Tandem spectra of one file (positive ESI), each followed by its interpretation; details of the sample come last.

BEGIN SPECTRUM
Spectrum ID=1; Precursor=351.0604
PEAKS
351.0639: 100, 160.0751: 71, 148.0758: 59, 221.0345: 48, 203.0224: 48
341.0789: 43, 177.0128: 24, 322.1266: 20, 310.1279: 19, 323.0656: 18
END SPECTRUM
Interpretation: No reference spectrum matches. Tentative formulas, best first: C11H16N2O9P+ (score 0.26, explains 67%); C16H12N2NaO6+ (score 0.09, explains 66%). Precursor loses CO to 323.0656. Retention 0.6 min.

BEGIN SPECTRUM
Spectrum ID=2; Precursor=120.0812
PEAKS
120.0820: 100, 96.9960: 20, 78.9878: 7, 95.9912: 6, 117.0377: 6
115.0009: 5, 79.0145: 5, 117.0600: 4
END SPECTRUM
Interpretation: Ion formula probably C8H10N+. This scan alone may not settle the call. Retention 0.8 min.

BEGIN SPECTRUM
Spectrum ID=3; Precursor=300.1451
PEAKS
121.0647: 100 = C8H9O+, 300.1442: 58 = C14H22NO6+ precursor, 138.0918: 20 = C8H12NO+, 122.0686: 9, 235.0312: 8
212.0174: 7, 101.0606: 6 = C5H9O2+, 177.0124: 5, 139.0957: 4, 144.1041: 4 = C7H14NO2+
END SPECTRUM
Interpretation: Ion C14H22NO6+, likely [M+H]+ of C14H21NO6; structure open. This scan alone may not settle the call. Estimated probability 0.90. Retention 0.3 min.
Ranked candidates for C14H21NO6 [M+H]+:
NCCc1ccc(OC2OC(CO)C(O)C(O)C2O)cc1 (in silico) (0.12)
something else (0.88)

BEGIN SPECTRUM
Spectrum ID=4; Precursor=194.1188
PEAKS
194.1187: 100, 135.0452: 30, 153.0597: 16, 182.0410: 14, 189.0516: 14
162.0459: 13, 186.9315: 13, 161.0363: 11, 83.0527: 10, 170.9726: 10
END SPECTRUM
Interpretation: Ion formula probably C11H16NO2+. This scan alone may not settle the call. Retention 1.1 min.

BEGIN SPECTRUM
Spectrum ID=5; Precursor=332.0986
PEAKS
105.0337: 100 = C7H5O+, 297.0632: 52 = C13H13O8+ loss of H2O + NH3, 123.0458: 14 = C7H7O2+, 149.0594: 13 = C9H9O2+, 171.0635: 10
127.0409: 9 = C6H7O3+, 288.0620: 7, 308.9853: 6, 315.0742: 6 = C13H15O9+ loss of NH3, 77.0439: 6
END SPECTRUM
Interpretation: Ion C13H18NO9+, likely [M+NH4]+ of C13H14O9; structure open. This scan alone may not settle the call. Estimated probability 0.93. Retention 1.2 min.
Ranked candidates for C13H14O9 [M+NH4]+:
2-benzoyloxy-3,4,5-trihydroxyhexanedioic acid, O=C(OC(C(=O)O)C(O)C(O)C(O)C(=O)O)c1ccccc1 (0.45)
O=C(OC(C(O)C(=O)O)C(O)C(O)C(=O)O)c1ccccc1 (in silico) (0.04)
something else (0.51)

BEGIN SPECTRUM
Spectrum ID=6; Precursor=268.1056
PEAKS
136.0624: 100 = C5H6N5+, 268.1046: 69 = C10H14N5O4+ precursor, 85.0294: 21 = C4H5O2+, 145.0528: 16, 163.0578: 9
99.0453: 5 = C5H7O2+, 189.0271: 5, 137.0657: 5, 210.1721: 4, 87.0484: 4
END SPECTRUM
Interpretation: Tentatively Adenosine, Nc1ncnc2c1ncn2C1OC(CO)C(O)C1O or a related isomer (C10H13N5O4, [M+H]+). Estimated probability 0.54. Retention 0.4 min.
Ranked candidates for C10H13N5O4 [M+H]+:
Adenosine, Nc1ncnc2c1ncn2C1OC(CO)C(O)C1O (0.50)
something else (0.50)

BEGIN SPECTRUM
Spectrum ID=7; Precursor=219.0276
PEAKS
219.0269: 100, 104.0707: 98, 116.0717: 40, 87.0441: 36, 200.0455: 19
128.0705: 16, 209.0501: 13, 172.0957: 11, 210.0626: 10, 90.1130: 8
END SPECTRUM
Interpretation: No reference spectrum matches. No formula scored well. Retention 0.3 min.

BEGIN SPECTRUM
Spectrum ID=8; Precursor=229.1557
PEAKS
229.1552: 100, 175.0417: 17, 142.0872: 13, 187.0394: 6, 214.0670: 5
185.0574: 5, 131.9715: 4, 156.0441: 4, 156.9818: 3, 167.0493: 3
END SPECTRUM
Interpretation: Ion formula probably C11H21N2O3+. This scan alone may not settle the call. Retention 0.3 min.

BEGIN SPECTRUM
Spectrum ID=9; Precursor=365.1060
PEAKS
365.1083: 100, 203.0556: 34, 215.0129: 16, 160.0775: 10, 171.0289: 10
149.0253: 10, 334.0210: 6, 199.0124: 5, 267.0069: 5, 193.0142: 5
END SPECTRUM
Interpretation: Ion formula probably C12H22NaO11+. This scan alone may not settle the call. Retention 0.4 min.

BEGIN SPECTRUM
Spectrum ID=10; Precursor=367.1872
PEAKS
367.1860: 100 = C18H27N2O6+ precursor, 160.0771: 20 = C10H10NO+, 322.1314: 6 = C16H20NO6+ loss of C2H7N, 161.0794: 5, 275.0218: 3
365.1102: 2, 145.0594: 2, 365.1428: 2, 293.0262: 2, 221.0750: 2
END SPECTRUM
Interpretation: Ion C18H27N2O6+, likely [M+H]+ of C18H26N2O6; structure open. This scan alone may not settle the call. Estimated probability 0.91. Retention 0.6 min.
Ranked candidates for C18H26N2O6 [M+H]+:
CN(C)CCc1c[nH]c2ccc(OC3OC(CO)C(O)C(O)C3O)cc12 (0.48)
CN(C)CCc1c[nH]c2cc(OC3OC(CO)C(O)C(O)C3O)ccc12 (0.17)
something else (0.35)

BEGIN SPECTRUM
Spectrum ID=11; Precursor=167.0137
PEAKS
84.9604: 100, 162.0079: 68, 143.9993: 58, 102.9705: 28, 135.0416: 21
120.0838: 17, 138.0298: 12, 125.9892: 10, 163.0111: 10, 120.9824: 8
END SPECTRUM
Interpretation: Likely calcium adduct ion: CaC5H7N2O2+. Estimated probability 0.86. Retention 0.9 min.

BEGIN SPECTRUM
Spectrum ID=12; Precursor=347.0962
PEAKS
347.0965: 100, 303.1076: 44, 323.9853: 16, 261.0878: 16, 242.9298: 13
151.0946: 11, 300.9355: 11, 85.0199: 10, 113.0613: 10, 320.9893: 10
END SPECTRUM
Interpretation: Ion formula probably C12H20NaO10+. This scan alone may not settle the call. Retention 1.1 min.

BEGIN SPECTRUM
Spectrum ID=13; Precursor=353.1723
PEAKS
353.1725: 100 = C17H25N2O6+ precursor, 160.0769: 56 = C10H10NO+, 351.0617: 22, 322.1288: 20 = C16H20NO6+ loss of CH5N, 148.0760: 18 = C9H10NO+
191.1170: 14 = C11H15N2O+, 310.1267: 13, 203.0239: 12, 341.0757: 12, 323.0680: 11
END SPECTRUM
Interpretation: Ion formula probably C17H25N2O6+. This scan alone may not settle the call. Estimated probability 0.78. Retention 0.6 min.
Ranked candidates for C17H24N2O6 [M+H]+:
CNCCc1c[nH]c2ccc(OC3OC(CO)C(O)C(O)C3O)cc12 (0.10)
COC1OC(CO)C(O)C(NCCc2c[nH]c3ccc(O)cc23)C1O (0.06)
something else (0.84)

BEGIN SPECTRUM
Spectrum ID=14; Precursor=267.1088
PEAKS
85.0280: 100 = C4H5O2+, 145.0496: 94 = C6H9O4+, 136.0628: 62, 163.0622: 50 = C6H11O5+, 127.0397: 33 = C6H7O3+
97.0283: 19 = C5H5O2+, 146.0553: 12, 105.0532: 12, 91.0381: 10 = C3H7O3+, 152.0572: 6
END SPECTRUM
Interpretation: Ion formula probably C10H19O8+. Estimated probability 0.57. Retention 0.4 min.

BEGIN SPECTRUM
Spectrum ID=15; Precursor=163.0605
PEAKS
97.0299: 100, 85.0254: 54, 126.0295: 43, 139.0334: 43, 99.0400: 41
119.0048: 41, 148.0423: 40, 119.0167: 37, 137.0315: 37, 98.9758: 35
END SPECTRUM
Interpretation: Composition C6H11O5+; not identified further. Some main peaks are unassigned, so the spectrum may be mixed. Retention 0.6 min.

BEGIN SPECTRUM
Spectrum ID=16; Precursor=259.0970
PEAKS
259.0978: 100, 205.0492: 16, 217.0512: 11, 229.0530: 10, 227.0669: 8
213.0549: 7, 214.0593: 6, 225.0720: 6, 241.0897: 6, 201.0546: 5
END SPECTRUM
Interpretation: Composition C15H15O4+; not identified further. Retention 0.5 min.

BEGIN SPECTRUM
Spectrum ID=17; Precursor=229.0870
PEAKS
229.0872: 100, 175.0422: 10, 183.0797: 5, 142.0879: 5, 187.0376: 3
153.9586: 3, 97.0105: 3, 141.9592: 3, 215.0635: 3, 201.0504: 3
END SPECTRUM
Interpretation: Ion formula probably C14H13O3+. Retention 0.5 min.

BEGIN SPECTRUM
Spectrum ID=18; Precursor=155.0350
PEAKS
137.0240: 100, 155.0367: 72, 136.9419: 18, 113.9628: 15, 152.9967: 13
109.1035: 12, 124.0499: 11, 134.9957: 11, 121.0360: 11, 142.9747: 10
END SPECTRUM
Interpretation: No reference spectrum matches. Tentative formulas, best first: C7H7O4+ (score 0.16, explains 16%). Precursor loses H2O to 137.0240. Retention 1.1 min.

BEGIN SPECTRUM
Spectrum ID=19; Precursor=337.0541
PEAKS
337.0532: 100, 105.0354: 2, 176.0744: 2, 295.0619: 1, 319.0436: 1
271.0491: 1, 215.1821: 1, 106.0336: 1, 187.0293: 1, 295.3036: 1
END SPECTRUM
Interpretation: Composition C13H14NaO9+; not identified further. This ion alone may not settle the call. Retention 1.1 min.

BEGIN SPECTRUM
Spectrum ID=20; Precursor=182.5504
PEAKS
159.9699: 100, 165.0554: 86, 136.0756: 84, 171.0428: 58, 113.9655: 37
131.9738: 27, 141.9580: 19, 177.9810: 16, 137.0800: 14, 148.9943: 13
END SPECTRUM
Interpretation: Reads as inorganic or metal-containing ion. This scan alone may not settle the call. Estimated probability 0.75. Retention 0.5 min.

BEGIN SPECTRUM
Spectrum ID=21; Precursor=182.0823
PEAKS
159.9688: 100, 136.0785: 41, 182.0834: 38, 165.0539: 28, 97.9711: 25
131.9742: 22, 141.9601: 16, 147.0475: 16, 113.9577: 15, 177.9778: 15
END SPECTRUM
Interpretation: Ion formula probably C9H12NO3+. Some main peaks are unassigned, so the spectrum may be mixed. Retention 0.4 min.

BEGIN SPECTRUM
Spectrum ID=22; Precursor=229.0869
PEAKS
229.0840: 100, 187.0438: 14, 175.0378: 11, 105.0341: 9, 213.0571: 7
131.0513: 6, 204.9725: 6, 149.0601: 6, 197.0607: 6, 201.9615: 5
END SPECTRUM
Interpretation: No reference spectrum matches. No formula scored well. Precursor loses CH4O to 197.0607. Retention 1.2 min.

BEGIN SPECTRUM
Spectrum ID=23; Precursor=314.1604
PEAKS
314.1599: 100 = C15H24NO6+ precursor, 121.0652: 50 = C8H9O+, 149.0587: 20, 292.0737: 6, 132.1036: 4 = C6H14NO2+
152.1115: 3, 105.0331: 3 = C7H5O+, 97.1050: 3, 195.0335: 3, 123.0711: 3
END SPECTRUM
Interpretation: Composition C15H24NO6+; not identified further. This scan alone may not settle the call. Estimated probability 0.94. Retention 0.4 min.

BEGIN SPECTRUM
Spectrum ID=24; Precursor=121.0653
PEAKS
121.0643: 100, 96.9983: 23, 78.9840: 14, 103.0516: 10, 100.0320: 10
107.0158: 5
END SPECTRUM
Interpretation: Composition C8H9O+; not identified further. This scan alone may not settle the call. Retention 0.5 min.

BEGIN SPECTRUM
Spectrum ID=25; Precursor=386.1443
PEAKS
386.1459: 100 = C17H24NO9+ precursor, 121.0655: 73 = C8H9O+, 138.0916: 19 = C8H12NO+, 105.0220: 12, 341.0439: 9
145.0521: 8, 139.0974: 8, 146.0532: 8, 280.0490: 8, 336.0688: 8
END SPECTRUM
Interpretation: Ion C17H24NO9+, likely [M+H]+ of C17H23NO9; structure open. This scan alone may not settle the call. Estimated probability 0.84. Retention 1.1 min.
Ranked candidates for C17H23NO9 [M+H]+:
NCCc1ccc(OC2OC(COC(=O)CC(=O)O)C(O)C(O)C2O)cc1 (in silico) (0.16)
something else (0.84)

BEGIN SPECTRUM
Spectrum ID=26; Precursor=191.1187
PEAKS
160.0759: 100 = C10H10NO+ loss of CH5N, 191.1198: 52 = C11H15N2O+ precursor, 161.0763: 16, 134.0625: 15, 149.0840: 14
148.0785: 13, 84.9590: 12, 187.0623: 11, 161.9997: 9, 121.9640: 8
END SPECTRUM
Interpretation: Ion C11H15N2O+, likely [M+H]+ of C11H14N2O; structure open. Estimated probability 0.87. Retention 0.8 min.
Ranked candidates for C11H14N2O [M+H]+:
N-Methylserotonin, CNCCc1c[nH]c2ccc(O)cc12 (0.38)
Norpsilocin, CNCCc1c[nH]c2cccc(O)c12 (0.13)
alline, CN1CCC2(O)c3ccccc3NC12 (0.03)
something else (0.46)

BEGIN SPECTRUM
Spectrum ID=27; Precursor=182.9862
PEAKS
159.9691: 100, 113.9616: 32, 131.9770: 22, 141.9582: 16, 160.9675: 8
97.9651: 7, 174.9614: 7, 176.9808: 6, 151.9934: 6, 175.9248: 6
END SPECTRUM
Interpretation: Reads as inorganic or metal-containing ion. Estimated probability 0.80. Retention 0.8 min.

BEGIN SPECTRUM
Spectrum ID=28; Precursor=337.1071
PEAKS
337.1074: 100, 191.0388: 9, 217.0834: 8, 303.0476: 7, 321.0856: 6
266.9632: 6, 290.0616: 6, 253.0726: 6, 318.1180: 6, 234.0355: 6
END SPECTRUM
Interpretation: Ion formula probably C18H18NaO5+. This scan alone may not settle the call. Retention 1.1 min.

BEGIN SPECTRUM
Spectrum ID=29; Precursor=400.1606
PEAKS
400.1612: 100 = C18H26NO9+ precursor, 121.0652: 43 = C8H9O+, 152.1044: 21, 97.0285: 14 = C5H5O2+, 85.0283: 13 = C4H5O2+
145.0522: 11, 105.0326: 11 = C7H5O+, 140.0698: 9 = C7H10NO2+, 356.1747: 9 = C17H26NO7+ loss of CO2, 257.0359: 8
END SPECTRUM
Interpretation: Ion C18H26NO9+, likely [M+H]+ of C18H25NO9; structure open. This scan alone may not settle the call. Estimated probability 0.90. Retention 1.2 min.
Ranked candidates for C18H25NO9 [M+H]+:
CNCCc1ccc(OC2OC(COC(=O)CC(=O)O)C(O)C(O)C2O)cc1 (in silico) (0.20)
something else (0.80)

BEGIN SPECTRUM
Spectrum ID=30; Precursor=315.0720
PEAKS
105.0331: 100 = C7H5O+, 149.0602: 47, 123.0446: 26 = C7H7O2+, 147.0281: 15, 195.0614: 14
297.0639: 11 = C14H9N4O4+ loss of H2O, 101.0252: 10 = C4H5O3+, 192.0448: 9, 294.0835: 7, 275.1248: 6
END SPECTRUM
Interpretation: Ion formula probably C14H11N4O5+. This scan alone may not settle the call. Estimated probability 0.68. Retention 1.2 min.

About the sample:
Organism or sample type: Citrus sinensis
MS platform: maXis 4G
Preparation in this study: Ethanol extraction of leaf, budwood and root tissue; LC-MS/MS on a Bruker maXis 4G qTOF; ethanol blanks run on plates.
This injection: strain: Hamlin scion; setting: orchard grove; disease rating: 1; health: Survivor; extract: ethanol; material: Budwood; genotype: rootstock Swingle
Data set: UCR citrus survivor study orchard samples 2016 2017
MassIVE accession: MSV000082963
